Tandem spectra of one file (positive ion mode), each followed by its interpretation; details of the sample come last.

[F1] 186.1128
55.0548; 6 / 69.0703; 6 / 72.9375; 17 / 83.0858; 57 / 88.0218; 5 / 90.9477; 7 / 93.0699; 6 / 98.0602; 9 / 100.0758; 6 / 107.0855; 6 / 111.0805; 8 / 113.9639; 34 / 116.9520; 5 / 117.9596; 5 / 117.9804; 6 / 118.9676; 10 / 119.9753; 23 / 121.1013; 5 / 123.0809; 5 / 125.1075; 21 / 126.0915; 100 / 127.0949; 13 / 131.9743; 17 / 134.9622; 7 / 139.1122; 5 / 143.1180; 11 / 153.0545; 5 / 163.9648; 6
Ion C9H16NO3+, likely [M+H]+ of C9H15NO3; structure open. Confidence 0.88. Elutes at 8.9 min.
Peaks:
- 55.0548 C4H7+ (C5H9NO3 lost)
- 69.0703 C5H9+ (C4H7NO3 lost)
- 83.0858 C6H11+ (C3H5NO3 lost)
- 93.0699 C7H9+ (C2H7NO3 lost)
- 98.0602 C5H8NO+ (C4H8O2 lost)
- 100.0758 C5H10NO+ (C4H6O2 lost)
- 107.0855 C8H11+ (CH5NO3 lost)
- 111.0805 C7H11O+ (C2H5NO2 lost)
- 123.0809 C8H11O+ (CH5NO2 lost)
- 126.0915 C7H12NO+ (C2H4O2 lost)

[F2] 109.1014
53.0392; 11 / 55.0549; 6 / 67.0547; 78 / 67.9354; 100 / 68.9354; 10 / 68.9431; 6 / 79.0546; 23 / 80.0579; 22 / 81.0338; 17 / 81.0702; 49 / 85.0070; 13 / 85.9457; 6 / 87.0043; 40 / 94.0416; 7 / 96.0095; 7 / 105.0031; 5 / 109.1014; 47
Composition C8H13+; not identified further. Elutes at 8.8 min.

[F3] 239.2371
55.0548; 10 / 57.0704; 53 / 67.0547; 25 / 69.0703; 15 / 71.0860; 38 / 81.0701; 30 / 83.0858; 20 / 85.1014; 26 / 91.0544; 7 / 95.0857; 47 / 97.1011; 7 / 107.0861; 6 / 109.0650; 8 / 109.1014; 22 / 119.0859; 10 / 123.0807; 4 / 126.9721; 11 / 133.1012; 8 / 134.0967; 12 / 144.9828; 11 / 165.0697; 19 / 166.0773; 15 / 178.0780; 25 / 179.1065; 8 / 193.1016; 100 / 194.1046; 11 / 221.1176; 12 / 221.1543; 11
Composition C16H31O+; not identified further. Confidence 0.98. Elutes at 8.8 min.
Peaks:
- 55.0548 C4H7+ (C12H24O lost)
- 57.0704 C4H9+ (C12H22O lost)
- 67.0547 C5H7+ (C11H24O lost)
- 69.0703 C5H9+ (C11H22O lost)
- 71.0860 C5H11+ (C11H20O lost)
- 81.0701 C6H9+ (C10H22O lost)
- 83.0858 C6H11+ (C10H20O lost)
- 85.1014 C6H13+ (C10H18O lost)
- 95.0857 C7H11+ (C9H20O lost)
- 97.1011 C7H13+ (C9H18O lost)
- 107.0861 C8H11+ (C8H20O lost)
- 109.1014 C8H13+ (C8H18O lost)

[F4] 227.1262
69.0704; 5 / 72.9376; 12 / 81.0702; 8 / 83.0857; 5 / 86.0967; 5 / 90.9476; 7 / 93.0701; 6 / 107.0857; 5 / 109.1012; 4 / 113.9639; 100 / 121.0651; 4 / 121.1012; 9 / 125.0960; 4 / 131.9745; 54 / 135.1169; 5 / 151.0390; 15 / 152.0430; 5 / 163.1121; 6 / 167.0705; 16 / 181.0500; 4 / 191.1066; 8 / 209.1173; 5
Composition C12H19O4+; not identified further. Much of the strong signal is not assigned to this ion. Elutes at 9.0 min.

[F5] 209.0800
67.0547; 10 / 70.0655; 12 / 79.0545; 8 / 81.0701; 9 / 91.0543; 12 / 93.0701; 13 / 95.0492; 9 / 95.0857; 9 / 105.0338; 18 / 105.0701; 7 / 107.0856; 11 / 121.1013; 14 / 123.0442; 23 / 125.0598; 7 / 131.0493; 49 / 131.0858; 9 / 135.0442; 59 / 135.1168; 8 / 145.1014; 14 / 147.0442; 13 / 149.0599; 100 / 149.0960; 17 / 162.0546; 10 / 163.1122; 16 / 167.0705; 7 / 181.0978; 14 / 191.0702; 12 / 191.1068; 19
Losses from the precursor: H2O to 191.0702, C2H4O2 to 149.0599. By mass alone: 131.0858 C10H11+, 121.1013 C9H13+, 107.0856 C8H11+, 105.0701 C8H9+, 95.0857 C7H11+, 93.0701 C7H9+, 91.0543 C7H7+, 81.0701 C6H9+, 79.0545 C6H7+, 70.0655 C4H8N+, 67.0547 C5H7+. Elutes at 8.8 min.

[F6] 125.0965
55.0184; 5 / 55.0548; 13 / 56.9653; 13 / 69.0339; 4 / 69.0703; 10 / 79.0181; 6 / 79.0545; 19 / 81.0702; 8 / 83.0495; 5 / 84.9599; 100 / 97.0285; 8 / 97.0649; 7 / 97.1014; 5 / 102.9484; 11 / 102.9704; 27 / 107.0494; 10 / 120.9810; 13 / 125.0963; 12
Ion C8H13O+, likely [M+H]+ of C8H12O; structure open. Much of the strong signal is not assigned to this ion. Elutes at 8.9 min.

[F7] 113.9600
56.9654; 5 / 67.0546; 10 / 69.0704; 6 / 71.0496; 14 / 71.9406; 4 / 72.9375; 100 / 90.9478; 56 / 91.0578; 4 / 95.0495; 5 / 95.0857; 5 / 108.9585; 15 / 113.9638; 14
Likely inorganic or metal-containing ion. A better scan would help confirm this. Confidence 0.71. Elutes at 8.9 min.

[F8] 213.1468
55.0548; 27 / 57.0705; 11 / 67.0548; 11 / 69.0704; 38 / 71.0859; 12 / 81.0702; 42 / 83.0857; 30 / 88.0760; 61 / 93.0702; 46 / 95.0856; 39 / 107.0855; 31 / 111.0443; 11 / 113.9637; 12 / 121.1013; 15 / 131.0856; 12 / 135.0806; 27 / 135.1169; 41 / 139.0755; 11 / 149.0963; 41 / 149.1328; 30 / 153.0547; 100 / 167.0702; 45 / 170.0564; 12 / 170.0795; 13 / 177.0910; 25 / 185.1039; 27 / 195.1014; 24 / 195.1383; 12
Ion formula probably C12H21O3+. Confidence 0.82. Elutes at 8.9 min.
Peaks:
- 55.0548 C4H7+ (C8H14O3 lost)
- 57.0705 C4H9+ (C8H12O3 lost)
- 67.0548 C5H7+ (C7H14O3 lost)
- 69.0704 C5H9+ (C7H12O3 lost)
- 71.0859 C5H11+ (C7H10O3 lost)
- 81.0702 C6H9+ (C6H12O3 lost)
- 83.0857 C6H11+ (C6H10O3 lost)
- 93.0702 C7H9+ (C5H12O3 lost)
- 95.0856 C7H11+ (C5H10O3 lost)
- 107.0855 C8H11+ (C4H10O3 lost)
- 111.0443 C6H7O2+ (C6H14O lost)
- 121.1013 C9H13+ (C3H8O3 lost)
- 131.0856 C10H11+ (C2H10O3 lost)
- 135.0806 C9H11O+ (C3H10O2 lost)
- 135.1169 C10H15+ (C2H6O3 lost)
- 139.0755 C8H11O2+ (C4H10O lost)
- 149.0963 C10H13O+ (C2H8O2 lost)
- 149.1328 C11H17+ (CH2O2 + H2O lost)
- 195.1383 C12H19O2+ (H2O lost)

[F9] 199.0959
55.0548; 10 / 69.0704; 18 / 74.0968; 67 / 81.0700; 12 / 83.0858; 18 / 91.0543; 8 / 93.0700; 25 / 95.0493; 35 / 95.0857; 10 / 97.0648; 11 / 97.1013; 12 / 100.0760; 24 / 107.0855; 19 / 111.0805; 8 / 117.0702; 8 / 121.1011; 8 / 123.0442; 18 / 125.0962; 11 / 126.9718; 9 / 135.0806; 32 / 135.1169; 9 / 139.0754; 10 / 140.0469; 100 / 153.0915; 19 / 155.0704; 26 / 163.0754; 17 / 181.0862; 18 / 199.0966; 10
Ion C10H15O4+, likely [M+H]+ of C10H14O4; structure open. Confidence 0.79. Elutes at 8.9 min.
Peaks:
- 55.0548 C4H7+ (C6H8O4 lost)
- 69.0704 C5H9+ (C5H6O4 lost)
- 81.0700 C6H9+ (C4H6O4 lost)
- 83.0858 C6H11+ (C4H4O4 lost)
- 91.0543 C7H7+ (C3H8O4 lost)
- 93.0700 C7H9+ (C3H6O4 lost)
- 95.0493 C6H7O+ (C4H8O3 lost)
- 95.0857 C7H11+ (C3H4O4 lost)
- 97.0648 C6H9O+ (C4H6O3 lost)
- 97.1013 C7H13+ (C3H2O4 lost)
- 107.0855 C8H11+ (C2H4O4 lost)
- 111.0805 C7H11O+ (C3H4O3 lost)
- 117.0702 C9H9+ (CH6O4 lost)
- 121.1011 C9H13+ (CH2O4 lost)
- 123.0442 C7H7O2+ (C3H8O2 lost)
- 125.0962 C8H13O+ (C2H2O3 lost)
- 135.0806 C9H11O+ (CH2O2 + H2O lost)
- 139.0754 C8H11O2+ (C2H4O2 lost)
- 140.0469 C7H8O3+•
- 153.0915 C9H13O2+ (CH2O2 lost)
- 155.0704 C8H11O3+ (C2H4O lost)
- 163.0754 C10H11O2+ (2 H2O lost)
- 181.0862 C10H13O3+ (H2O lost)
- 199.0966 precursor

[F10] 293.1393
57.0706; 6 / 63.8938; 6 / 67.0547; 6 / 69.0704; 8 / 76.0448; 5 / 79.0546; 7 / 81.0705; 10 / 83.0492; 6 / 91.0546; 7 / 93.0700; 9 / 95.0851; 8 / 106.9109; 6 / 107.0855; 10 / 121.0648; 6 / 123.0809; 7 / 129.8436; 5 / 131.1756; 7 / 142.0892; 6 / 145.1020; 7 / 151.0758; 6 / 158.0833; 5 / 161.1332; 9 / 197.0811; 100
Ion formula probably C16H21O5+. Confidence 0.61. Elutes at 8.8 min.
Peaks:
- 57.0706 C4H9+
- 67.0547 C5H7+
- 69.0704 C5H9+
- 79.0546 C6H7+
- 81.0705 C6H9+
- 83.0492 C5H7O+
- 91.0546 C7H7+
- 93.0700 C7H9+
- 95.0851 C7H11+ (C9H10O5 lost)
- 107.0855 C8H11+ (C8H10O5 lost)
- 121.0648 C8H9O+ (C8H12O4 lost)
- 123.0809 C8H11O+ (C8H10O4 lost)
- 145.1020 C11H13+ (C5H8O5 lost)
- 151.0758 C9H11O2+ (C7H10O3 lost)
- 161.1332 C12H17+ (C4H4O5 lost)
- 197.0811 C10H13O4+ (C6H8O lost)
Candidates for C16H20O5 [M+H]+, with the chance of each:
- (2-oxocyclohexyl) 3,5-dimethoxy-4-methylbenzoate, COc1cc(C(=O)OC2CCCCC2=O)cc(OC)c1C 0.34
- not listed 0.66

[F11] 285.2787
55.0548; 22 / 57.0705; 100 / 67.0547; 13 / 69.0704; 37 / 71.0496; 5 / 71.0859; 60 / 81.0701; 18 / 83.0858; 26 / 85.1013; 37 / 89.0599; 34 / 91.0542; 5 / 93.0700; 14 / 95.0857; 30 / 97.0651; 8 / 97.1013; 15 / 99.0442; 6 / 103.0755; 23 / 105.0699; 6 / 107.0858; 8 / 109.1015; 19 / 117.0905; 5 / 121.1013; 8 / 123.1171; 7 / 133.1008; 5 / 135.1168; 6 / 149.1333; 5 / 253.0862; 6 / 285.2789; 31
Likely stearic acid, CCCCCCCCCCCCCCCCCC(=O)O or a close isomer (C18H36O2, [M+H]+). Likely class: Fatty Acyls. Confidence 0.82. Elutes at 8.7 min.
Peaks:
- 55.0548 C4H7+
- 57.0705 C4H9+
- 67.0547 C5H7+
- 69.0704 C5H9+
- 71.0496 C4H7O+
- 71.0859 C5H11+
- 81.0701 C6H9+
- 83.0858 C6H11+
- 85.1013 C6H13+
- 93.0700 C7H9+ (C11H28O2 lost)
- 95.0857 C7H11+ (C11H26O2 lost)
- 97.0651 C6H9O+ (C12H28O lost)
- 97.1013 C7H13+ (C11H24O2 lost)
- 103.0755 C5H11O2+ (C13H26 lost)
- 107.0858 C8H11+ (C10H26O2 lost)
- 109.1015 C8H13+ (C10H24O2 lost)
- 117.0905 C6H13O2+ (C12H24 lost)
- 121.1013 C9H13+ (C9H24O2 lost)
- 123.1171 C9H15+ (C9H22O2 lost)
- 135.1168 C10H15+ (C8H22O2 lost)
- 149.1333 C11H17+ (C7H20O2 lost)
- 285.2789 precursor
Candidates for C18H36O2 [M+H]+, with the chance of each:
- stearic acid, CCCCCCCCCCCCCCCCCC(=O)O 0.26
- ethyl hexadecanoate, CCCCCCCCCCCCCCCC(=O)OCC 0.06
- not listed 0.68

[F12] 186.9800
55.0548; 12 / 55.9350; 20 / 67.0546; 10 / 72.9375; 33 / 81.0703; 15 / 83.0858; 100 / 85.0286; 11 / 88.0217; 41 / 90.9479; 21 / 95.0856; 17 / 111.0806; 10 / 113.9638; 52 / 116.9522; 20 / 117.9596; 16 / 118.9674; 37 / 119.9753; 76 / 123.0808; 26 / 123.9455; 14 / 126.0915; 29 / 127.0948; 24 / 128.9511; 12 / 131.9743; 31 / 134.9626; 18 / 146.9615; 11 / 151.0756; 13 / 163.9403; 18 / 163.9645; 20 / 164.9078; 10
Likely inorganic or metal-containing ion. A better scan would help confirm this. Confidence 0.76. Elutes at 8.9 min.

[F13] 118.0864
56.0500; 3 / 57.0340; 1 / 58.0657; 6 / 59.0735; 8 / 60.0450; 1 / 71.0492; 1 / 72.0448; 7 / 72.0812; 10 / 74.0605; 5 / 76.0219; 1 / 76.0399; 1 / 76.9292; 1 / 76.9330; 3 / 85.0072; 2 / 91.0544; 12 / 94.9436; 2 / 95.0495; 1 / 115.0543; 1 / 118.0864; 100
Composition C5H12NO2+; not identified further. Confidence 1.00. Elutes at 8.8 min.
Peaks:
- 56.0500 C3H6N+ (C2H6O2 lost)
- 57.0340 C3H5O+ (C2H7NO lost)
- 58.0657 C3H8N+ (C2H4O2 lost)
- 60.0450 C2H6NO+ (C3H6O lost)
- 71.0492 C4H7O+ (CH5NO lost)
- 72.0448 C3H6NO+ (C2H6O lost)
- 72.0812 C4H10N+ (CH2O2 lost)
- 74.0605 C3H8NO+ (C2H4O lost)
- 76.0399 C2H6NO2+ (C3H6 lost)
- 118.0864 precursor

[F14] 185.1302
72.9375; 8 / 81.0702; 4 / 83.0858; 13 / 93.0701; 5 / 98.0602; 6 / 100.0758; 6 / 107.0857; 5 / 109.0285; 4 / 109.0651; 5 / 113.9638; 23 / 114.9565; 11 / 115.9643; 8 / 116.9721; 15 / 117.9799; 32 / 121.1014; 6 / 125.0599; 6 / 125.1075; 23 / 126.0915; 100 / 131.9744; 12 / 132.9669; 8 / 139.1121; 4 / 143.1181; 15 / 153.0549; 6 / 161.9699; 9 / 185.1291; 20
Ion C9H17N2O2+, likely [M+H]+ of C9H16N2O2; structure open. Confidence 0.86. Elutes at 8.9 min.
Peaks:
- 81.0702 C6H9+ (C3H8N2O2 lost)
- 83.0858 C6H11+ (C3H6N2O2 lost)
- 93.0701 C7H9+ (C2H8N2O2 lost)
- 98.0602 C5H8NO+ (C4H9NO lost)
- 100.0758 C5H10NO+ (C4H7NO lost)
- 107.0857 C8H11+ (CH6N2O2 lost)
- 109.0651 C7H9O+ (C2H8N2O lost)
- 125.0599 C7H9O2+ (C2H8N2 lost)
- 125.1075 C7H13N2+ (C2H4O2 lost)
- 126.0915 C7H12NO+ (C2H5NO lost)
- 143.1181 C7H15N2O+ (C2H2O lost)
- 185.1291 precursor

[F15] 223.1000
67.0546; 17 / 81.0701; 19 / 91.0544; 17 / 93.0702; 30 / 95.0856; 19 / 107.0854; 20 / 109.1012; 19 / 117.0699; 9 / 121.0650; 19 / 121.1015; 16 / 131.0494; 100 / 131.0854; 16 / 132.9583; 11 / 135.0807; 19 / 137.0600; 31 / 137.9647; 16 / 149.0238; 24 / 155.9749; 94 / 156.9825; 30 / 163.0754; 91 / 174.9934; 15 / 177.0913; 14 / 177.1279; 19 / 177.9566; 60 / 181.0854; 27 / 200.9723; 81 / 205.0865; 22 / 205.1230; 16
By mass alone: 131.0854 C10H11+, 121.1015 C9H13+, 117.0699 C9H9+, 109.1012 C8H13+, 107.0854 C8H11+, 95.0856 C7H11+, 93.0702 C7H9+, 91.0544 C7H7+, 81.0701 C6H9+, 67.0546 C5H7+. Often a marker: 91.0544 (benzyl or tropylium); isomers are possible. Elutes at 8.9 min.

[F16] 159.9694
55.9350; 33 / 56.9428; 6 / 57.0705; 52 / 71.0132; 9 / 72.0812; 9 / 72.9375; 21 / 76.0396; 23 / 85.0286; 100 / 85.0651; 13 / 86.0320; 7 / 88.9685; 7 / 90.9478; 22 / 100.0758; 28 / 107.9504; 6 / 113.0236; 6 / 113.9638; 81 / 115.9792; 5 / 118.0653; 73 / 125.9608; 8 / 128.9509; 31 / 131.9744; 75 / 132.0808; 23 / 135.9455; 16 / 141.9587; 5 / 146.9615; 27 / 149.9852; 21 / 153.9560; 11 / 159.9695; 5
Likely iron adduct ion: FeC3H6NO3+. Confidence 0.97. Elutes at 8.9 min.

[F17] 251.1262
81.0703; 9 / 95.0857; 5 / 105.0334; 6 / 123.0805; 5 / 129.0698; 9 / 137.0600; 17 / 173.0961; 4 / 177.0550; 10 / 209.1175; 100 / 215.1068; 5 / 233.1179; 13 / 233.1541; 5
Likely magnesium adduct ion: MgC14H17N3+. Confidence 0.52. Elutes at 8.9 min.

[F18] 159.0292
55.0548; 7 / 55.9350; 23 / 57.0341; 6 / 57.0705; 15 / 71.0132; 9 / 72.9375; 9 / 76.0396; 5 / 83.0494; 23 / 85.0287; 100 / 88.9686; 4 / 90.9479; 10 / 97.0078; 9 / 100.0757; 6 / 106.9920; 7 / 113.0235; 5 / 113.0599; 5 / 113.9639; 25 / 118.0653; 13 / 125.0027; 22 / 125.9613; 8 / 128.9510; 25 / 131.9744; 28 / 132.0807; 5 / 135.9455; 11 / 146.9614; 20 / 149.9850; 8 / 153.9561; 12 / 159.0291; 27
Ion formula probably C6H7O5+. May be an in-source fragment. Much of the strong signal is not assigned to this ion. Elutes at 8.8 min.

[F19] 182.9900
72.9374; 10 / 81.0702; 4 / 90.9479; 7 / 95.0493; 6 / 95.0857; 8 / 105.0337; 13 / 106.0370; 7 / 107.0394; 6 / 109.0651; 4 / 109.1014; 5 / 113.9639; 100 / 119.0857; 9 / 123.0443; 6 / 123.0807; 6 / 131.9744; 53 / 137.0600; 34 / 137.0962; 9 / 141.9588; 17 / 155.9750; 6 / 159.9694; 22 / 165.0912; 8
Likely inorganic or metal-containing ion. Confidence 0.80. Elutes at 8.8 min.

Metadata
Mass spectrometer: Q Exactive
Run type: blank
Method: C18 positive ESI, Q Exactive
Study: Amerindians UrbanizationGradient
